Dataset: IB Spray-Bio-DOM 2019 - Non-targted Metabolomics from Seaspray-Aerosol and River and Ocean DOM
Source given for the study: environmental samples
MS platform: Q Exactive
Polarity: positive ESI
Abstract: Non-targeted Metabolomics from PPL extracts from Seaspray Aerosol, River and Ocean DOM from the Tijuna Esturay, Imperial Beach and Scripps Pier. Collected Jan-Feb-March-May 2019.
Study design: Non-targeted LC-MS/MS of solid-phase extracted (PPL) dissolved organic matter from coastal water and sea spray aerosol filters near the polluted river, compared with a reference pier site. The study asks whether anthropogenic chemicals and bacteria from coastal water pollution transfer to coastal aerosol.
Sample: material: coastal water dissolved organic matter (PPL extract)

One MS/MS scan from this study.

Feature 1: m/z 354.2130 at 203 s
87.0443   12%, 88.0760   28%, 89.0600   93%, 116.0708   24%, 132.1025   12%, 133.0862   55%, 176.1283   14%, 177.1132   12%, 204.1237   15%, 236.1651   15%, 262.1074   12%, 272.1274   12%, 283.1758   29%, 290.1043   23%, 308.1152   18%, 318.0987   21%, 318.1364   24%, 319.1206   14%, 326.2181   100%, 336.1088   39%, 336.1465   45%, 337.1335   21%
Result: C15H32NO8+; most likely C15H31NO8 as [M+H]+. No structure assigned.
Ranked candidates for C15H31NO8 [M+H]+: O=CNCCOCCOCCOCCOCCOCCOCCO (in silico) (13%); none of these (87%)
Annotated peaks: 326.2181 = C14H32NO7+ (loss of CO); 283.1758 = C12H27O7+ (loss of C3H5NO); 236.1651 = C14H22NO2+; 204.1237 = C9H18NO4+; 177.1132 = C8H17O4+; 176.1283 = C8H18NO3+; 132.1025 = C6H14NO2+; 116.0708 = C5H10NO2+; 89.0600 = C4H9O2+; 88.0760 = C4H10NO+; 87.0443 = C4H7O2+
